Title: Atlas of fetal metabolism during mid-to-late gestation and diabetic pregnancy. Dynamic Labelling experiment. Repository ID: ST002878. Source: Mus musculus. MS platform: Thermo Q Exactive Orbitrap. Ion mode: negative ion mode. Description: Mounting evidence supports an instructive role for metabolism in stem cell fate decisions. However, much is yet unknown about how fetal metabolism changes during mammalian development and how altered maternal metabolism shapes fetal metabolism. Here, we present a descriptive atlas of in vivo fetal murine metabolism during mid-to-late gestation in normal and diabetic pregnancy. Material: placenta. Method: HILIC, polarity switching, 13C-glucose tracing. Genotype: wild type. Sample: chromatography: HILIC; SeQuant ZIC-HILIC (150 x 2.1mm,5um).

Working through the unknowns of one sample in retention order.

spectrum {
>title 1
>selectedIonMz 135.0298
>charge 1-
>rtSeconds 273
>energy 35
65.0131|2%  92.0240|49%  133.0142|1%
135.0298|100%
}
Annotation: Ion formula probably C4H7O5-. The call may need more than this one scan.

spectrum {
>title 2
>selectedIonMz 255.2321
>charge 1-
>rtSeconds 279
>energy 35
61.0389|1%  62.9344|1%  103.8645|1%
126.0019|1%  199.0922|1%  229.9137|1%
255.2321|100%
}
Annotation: Ion formula probably C16H31O2-.

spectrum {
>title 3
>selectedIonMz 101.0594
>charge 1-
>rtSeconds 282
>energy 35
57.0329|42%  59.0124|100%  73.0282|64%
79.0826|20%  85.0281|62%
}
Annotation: Losses from the precursor: C2H4 to 73.0282, C3H6 to 59.0124.

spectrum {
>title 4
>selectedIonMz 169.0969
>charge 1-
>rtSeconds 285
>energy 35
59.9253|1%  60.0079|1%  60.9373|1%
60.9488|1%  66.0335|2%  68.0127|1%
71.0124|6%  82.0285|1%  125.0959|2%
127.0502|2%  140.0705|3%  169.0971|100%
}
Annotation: Ion formula probably C8H13N2O2-. The call may need more than this one scan.

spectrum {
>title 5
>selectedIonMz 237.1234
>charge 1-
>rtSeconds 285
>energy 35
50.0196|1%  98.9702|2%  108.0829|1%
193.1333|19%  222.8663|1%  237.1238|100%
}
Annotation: Ion formula probably C12H17N2O3-. A better scan would help confirm this.

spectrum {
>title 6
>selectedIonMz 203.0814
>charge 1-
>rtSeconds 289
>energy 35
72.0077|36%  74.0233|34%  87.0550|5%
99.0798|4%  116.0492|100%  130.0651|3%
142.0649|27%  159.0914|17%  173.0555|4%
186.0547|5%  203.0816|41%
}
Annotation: Ion formula probably C11H11N2O2-. The call may need more than this one scan.

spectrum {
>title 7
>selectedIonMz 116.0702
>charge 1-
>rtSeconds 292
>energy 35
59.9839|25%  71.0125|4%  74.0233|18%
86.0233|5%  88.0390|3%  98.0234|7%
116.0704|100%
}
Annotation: Losses from the precursor: C2H4 to 88.0390, C3H6 to 74.0233, C2H7N to 71.0125.

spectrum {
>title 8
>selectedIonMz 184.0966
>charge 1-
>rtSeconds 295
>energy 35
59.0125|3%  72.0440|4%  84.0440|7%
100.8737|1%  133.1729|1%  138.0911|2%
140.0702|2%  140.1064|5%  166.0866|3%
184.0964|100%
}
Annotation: Losses from the precursor: H2O to 166.0866, CO2 to 140.1064, CH2O2 to 138.0911.
